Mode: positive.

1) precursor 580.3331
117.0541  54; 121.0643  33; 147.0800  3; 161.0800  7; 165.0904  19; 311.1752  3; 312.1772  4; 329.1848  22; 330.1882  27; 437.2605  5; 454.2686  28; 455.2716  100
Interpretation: Best ion formula, uncertain: C27H50NO12+. Elutes at 431 s.
Assigned peaks: m/z 165.0904 C10H13O2+; m/z 161.0800 C7H13O4+; m/z 121.0643 C8H9O+; m/z 117.0541 C5H9O3+
Structure candidates for C27H46O12 [M+NH4]+, most likely first: O=C(O)CCOCCOCCOCCOCCOCCOCCOCCOCCOCCOc1ccccc1, p=0.11; COC(=O)COCCOCCOCCOCCOCCOCCOCCOCCOCCOc1ccccc1, p=0.06; none of these, p=0.83

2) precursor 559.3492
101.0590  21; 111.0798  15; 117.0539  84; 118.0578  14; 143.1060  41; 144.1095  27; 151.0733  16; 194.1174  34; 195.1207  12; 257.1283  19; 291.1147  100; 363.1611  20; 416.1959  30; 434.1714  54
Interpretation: Small ions: 143.1060 C8H15O2+, 117.0539 C5H9O3+, 111.0798 C7H11O+, 101.0590 C5H9O2+. Formula: undetermined. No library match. Elutes at 432 s.

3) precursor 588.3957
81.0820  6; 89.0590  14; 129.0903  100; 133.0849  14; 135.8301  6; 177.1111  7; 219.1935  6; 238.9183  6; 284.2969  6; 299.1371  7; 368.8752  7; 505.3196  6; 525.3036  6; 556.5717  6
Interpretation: Ion C27H58NO12+, likely [M+NH4]+ of C27H54O12; structure open. This scan alone may not settle the call. Elutes at 375 s.
Assigned peaks: m/z 219.1935 C12H27O3+; m/z 177.1111 C8H17O4+; m/z 133.0849 C6H13O3+; m/z 129.0903 C7H13O2+; m/z 89.0590 C4H9O2+

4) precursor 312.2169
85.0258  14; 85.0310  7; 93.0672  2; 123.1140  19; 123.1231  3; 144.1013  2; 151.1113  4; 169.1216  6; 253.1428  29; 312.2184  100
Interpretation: Precursor loses C3H9N to 253.1428. Small ions: 169.1216 C10H17O2+, 151.1113 C10H15O+, 144.1013 C7H14NO2+. Formula: undetermined. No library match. Elutes at 410 s.

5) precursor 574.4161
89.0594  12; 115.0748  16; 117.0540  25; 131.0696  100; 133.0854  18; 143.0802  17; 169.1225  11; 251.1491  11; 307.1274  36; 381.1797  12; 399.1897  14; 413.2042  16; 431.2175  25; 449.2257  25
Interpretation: Best ion formula, uncertain: C27H60NO11+. Elutes at 386 s.
Assigned peaks: m/z 169.1225 C10H17O2+; m/z 133.0854 C6H13O3+; m/z 131.0696 C6H11O3+; m/z 117.0540 C5H9O3+; m/z 115.0748 C6H11O2+; m/z 89.0594 C4H9O2+

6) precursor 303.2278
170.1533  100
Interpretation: Ion C15H31N2O4+, likely [M+H]+ of C15H30N2O4; structure open. Elutes at 402 s.
Assigned peaks: m/z 170.1533 C10H20NO+
Structure candidates for C15H30N2O4 [M+H]+, most likely first: CCCCCCCC(=O)NCCN(CCO)CCC(=O)O, p=0.11; CCCCCCCC(=O)NCCN(CCO)C(C)C(=O)O, p=0.03; none of these, p=0.86

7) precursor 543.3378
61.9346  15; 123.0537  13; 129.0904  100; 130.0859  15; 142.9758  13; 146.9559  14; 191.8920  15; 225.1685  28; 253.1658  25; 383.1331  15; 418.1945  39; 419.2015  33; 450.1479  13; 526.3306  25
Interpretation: Best ion formula, uncertain: C25H51O12+. Another ion of the same compound would help confirm this. Elutes at 374 s.

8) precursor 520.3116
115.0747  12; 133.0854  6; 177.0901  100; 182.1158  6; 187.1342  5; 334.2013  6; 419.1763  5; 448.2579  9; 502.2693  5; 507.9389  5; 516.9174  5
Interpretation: Small ions: 133.0854 C6H13O3+, 115.0747 C6H11O2+. Formula candidates: C25H46NO10+ 0.40. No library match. Elutes at 404 s.

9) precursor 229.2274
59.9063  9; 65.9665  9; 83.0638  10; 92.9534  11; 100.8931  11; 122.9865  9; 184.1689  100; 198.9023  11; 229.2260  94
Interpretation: Ion C13H29N2O+, likely [M+H]+ of C13H28N2O; structure open. Elutes at 378 s.
Assigned peaks: m/z 229.2260 C13H29N2O+ precursor; m/z 184.1689 C11H22NO+ (C2H7N lost)
Structure candidates for C13H28N2O [M+H]+, most likely first: N-[2-(dimethylamino)ethyl]nonanamide, CCCCCCCCC(=O)NCCN(C)C, p=0.12; none of these, p=0.88

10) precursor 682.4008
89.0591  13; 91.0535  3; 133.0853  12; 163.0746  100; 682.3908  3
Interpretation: Formula candidates: C32H60NO14+ 0.88. Top candidate: [M+NH4]+ of C32H56O14. If C32H60NO14+: peaks explained: 163.0746 C10H11O2+, 133.0853 C6H13O3+, 89.0591 C4H9O2+. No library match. Elutes at 391 s.

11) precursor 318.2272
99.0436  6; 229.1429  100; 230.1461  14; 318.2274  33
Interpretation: Composition C16H32NO5+; not identified further. This scan alone may not settle the call. Elutes at 369 s.
Assigned peaks: m/z 318.2274 C16H32NO5+ precursor; m/z 229.1429 C12H21O4+ (C4H11NO lost); m/z 99.0436 C5H7O2+

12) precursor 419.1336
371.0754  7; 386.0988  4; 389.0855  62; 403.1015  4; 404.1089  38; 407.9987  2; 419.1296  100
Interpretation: [M+H]+ of C21H22O9; a weak lead is 7-Hydroxy-3,3',4',5,6,8-hexamethoxyflavone, COc1ccc(-c2oc3c(OC)c(O)c(OC)c(OC)c3c(=O)c2OC)cc1OC or something close to it. Elutes at 432 s.
Assigned peaks: m/z 419.1296 C21H23O9+ precursor; m/z 404.1089 C20H20O9+•; m/z 403.1015 C20H19O9+ (CH4 lost); m/z 389.0855 C19H17O9+ (C2H6 lost); m/z 371.0754 C19H15O8+ (C2H8O lost)
Structure candidates for C21H22O9 [M+H]+, most likely first: COc1ccc(-c2oc3c(OC)c(OC)c(OC)c(O)c3c(=O)c2OC)cc1OC, p=0.30; Natsudaidain, COc1ccc(-c2oc3c(OC)c(OC)c(OC)c(OC)c3c(=O)c2O)cc1OC, p=0.07; 7-Hydroxy-3,3',4',5,6,8-hexamethoxyflavone, COc1ccc(-c2oc3c(OC)c(O)c(OC)c(OC)c3c(=O)c2OC)cc1OC, p=0.05; Gardenin A, COc1cc(-c2cc(=O)c3c(O)c(OC)c(OC)c(OC)c3o2)cc(OC)c1OC, p=0.03; none of these, p=0.55

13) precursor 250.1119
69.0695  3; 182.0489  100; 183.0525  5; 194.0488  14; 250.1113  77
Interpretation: [M+H]+ of C11H15N5S; best candidate, uncertain: N-(3-methylbut-2-enyl)-2-methylsulfanyl-7H-purin-6-amine, CSc1nc(NCC=C(C)C)c2[nH]cnc2n1. Elutes at 413 s.
Assigned peaks: m/z 250.1113 C11H16N5S+ precursor; m/z 194.0488 C7H8N5S+ (C4H8 lost); m/z 182.0489 C6H8N5S+ (C5H8 lost)
Structure candidates for C11H15N5S [M+H]+, most likely first: N-(3-methylbut-2-enyl)-2-methylsulfanyl-7H-purin-6-amine, CSc1nc(NCC=C(C)C)c2[nH]cnc2n1, p=0.62; none of these, p=0.38

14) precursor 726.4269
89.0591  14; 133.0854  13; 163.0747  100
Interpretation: Best ion formula, uncertain: C32H65NNaO15+. Another ion of the same compound would help confirm this. Elutes at 395 s.
Assigned peaks: m/z 163.0747 C10H11O2+; m/z 133.0854 C6H13O3+; m/z 89.0591 C4H9O2+

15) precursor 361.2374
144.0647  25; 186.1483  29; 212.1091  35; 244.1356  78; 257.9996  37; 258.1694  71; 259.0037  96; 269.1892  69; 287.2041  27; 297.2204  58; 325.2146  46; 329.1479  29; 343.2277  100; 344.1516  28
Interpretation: Ion C22H33O4+, likely [M+H]+ of C22H32O4; structure open. Elutes at 432 s.

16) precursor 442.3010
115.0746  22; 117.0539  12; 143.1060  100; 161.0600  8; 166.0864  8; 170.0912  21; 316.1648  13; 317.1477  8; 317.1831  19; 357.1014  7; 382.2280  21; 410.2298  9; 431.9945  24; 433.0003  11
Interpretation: Best ion formula, uncertain: C20H44NO9+. This spectrum alone may not be enough to confirm it. Elutes at 405 s.
Assigned peaks: m/z 166.0864 C9H12NO2+; m/z 161.0600 C10H9O2+; m/z 143.1060 C8H15O2+; m/z 117.0539 C5H9O3+; m/z 115.0746 C6H11O2+

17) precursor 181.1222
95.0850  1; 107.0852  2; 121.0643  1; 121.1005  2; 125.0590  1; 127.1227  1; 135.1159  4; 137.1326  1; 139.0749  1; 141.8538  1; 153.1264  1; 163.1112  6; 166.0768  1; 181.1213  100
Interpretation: [M+H]+ of C11H16O2, probably Dihydroactinidiolide, CC1(C)CCCC2(C)OC(=O)C=C12. Elutes at 414 s.
Assigned peaks: m/z 181.1213 C11H17O2+ precursor; m/z 163.1112 C11H15O+ (H2O lost); m/z 153.1264 C10H17O+ (CO lost); m/z 139.0749 C8H11O2+ (C3H6 lost); m/z 137.1326 C10H17+ (CO2 lost); m/z 135.1159 C10H15+ (CH2O2 lost); m/z 125.0590 C7H9O2+ (C4H8 lost); m/z 121.1005 C9H13+ (C2H4O2 lost); m/z 121.0643 C8H9O+ (C3H8O lost); m/z 107.0852 C8H11+ (C3H6O2 lost); m/z 95.0850 C7H11+ (C4H6O2 lost)
Structure candidates for C11H16O2 [M+H]+, most likely first: Dihydroactinidiolide, CC1(C)CCCC2(C)OC(=O)C=C12, p=0.81; none of these, p=0.19

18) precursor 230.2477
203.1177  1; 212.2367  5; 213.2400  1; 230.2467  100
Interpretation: Ion C14H32NO+, likely [M+H]+ of C14H31NO; structure open. Elutes at 389 s.
Assigned peaks: m/z 230.2467 C14H32NO+ precursor; m/z 212.2367 C14H30N+ (H2O lost)
Structure candidates for C14H31NO [M+H]+, most likely first: 12-(dimethylamino)dodecan-6-ol, CCCCCC(O)CCCCCCN(C)C, p=0.14; 12-(dimethylamino)dodecan-2-ol, CC(O)CCCCCCCCCCN(C)C, p=0.09; none of these, p=0.77

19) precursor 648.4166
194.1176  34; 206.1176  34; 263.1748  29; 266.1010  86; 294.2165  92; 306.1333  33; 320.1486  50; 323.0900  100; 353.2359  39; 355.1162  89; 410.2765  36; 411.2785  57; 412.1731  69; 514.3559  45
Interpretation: Composition C29H62NO14+; not identified further. This scan alone may not settle the call. Elutes at 385 s.

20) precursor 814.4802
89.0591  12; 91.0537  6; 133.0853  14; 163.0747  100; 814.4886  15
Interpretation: Small ions: 133.0853 C6H13O3+, 91.0537 C7H7+, 89.0591 C4H9O2+. Formula: undetermined. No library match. Elutes at 403 s.

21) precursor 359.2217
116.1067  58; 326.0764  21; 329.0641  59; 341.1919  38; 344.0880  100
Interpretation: Composition C22H31O4+; not identified further. This scan alone may not settle the call. Elutes at 412 s.

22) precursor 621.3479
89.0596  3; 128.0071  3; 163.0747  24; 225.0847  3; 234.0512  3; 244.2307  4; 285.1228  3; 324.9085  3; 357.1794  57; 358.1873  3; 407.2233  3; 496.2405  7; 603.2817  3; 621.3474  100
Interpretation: Composition C30H53O13+; not identified further. Another ion of the same compound would help confirm this. Elutes at 388 s.

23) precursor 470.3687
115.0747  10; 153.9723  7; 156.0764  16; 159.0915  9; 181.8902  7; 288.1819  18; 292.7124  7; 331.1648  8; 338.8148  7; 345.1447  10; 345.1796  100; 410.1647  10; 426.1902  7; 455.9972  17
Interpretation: Composition C23H52NO8+; not identified further. This scan alone may not settle the call. Elutes at 386 s.

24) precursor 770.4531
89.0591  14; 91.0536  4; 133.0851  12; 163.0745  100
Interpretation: Best ion formula, uncertain: C34H69NNaO16+. Another ion of the same compound would help confirm this. Elutes at 399 s.
Assigned peaks: m/z 163.0745 C10H11O2+; m/z 133.0851 C6H13O3+; m/z 89.0591 C4H9O2+

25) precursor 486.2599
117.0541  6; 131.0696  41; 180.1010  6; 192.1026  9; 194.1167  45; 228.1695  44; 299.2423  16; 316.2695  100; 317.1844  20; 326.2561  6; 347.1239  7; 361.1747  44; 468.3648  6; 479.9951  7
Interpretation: Small ions: 131.0696 C6H11O3+, 117.0541 C5H9O3+. Formula: undetermined. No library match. Elutes at 376 s.

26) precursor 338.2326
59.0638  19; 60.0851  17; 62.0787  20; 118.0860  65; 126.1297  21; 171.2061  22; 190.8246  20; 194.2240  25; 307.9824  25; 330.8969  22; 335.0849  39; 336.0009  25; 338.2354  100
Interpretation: Best ion formula, uncertain: C19H32NO4+. Elutes at 412 s.

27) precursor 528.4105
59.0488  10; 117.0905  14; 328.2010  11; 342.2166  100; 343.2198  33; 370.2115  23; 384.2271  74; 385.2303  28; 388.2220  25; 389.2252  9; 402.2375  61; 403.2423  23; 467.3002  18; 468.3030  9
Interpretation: Ion C26H58NO9+, likely [M+NH4]+ of C26H54O9; structure open. Much of the strong signal is not assigned to this ion. Elutes at 428 s.

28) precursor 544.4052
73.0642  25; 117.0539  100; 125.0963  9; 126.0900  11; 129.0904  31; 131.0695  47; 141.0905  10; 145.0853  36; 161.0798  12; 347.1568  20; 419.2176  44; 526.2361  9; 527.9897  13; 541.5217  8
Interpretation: Best ion formula, uncertain: C26H58NO10+. This scan alone may not settle the call. Elutes at 430 s.
Assigned peaks: m/z 161.0798 C7H13O4+; m/z 145.0853 C7H13O3+; m/z 141.0905 C8H13O2+; m/z 131.0695 C6H11O3+; m/z 129.0904 C7H13O2+; m/z 125.0963 C8H13O+; m/z 117.0539 C5H9O3+; m/z 73.0642 C4H9O+

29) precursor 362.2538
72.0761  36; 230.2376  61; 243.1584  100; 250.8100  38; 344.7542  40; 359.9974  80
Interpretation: Best ion formula, uncertain: C18H36NO6+. Another ion of the same compound would help confirm this. Elutes at 404 s.

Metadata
Source given for the study: environmental samples
Instrument: LTQ Orbitrap Elite
Study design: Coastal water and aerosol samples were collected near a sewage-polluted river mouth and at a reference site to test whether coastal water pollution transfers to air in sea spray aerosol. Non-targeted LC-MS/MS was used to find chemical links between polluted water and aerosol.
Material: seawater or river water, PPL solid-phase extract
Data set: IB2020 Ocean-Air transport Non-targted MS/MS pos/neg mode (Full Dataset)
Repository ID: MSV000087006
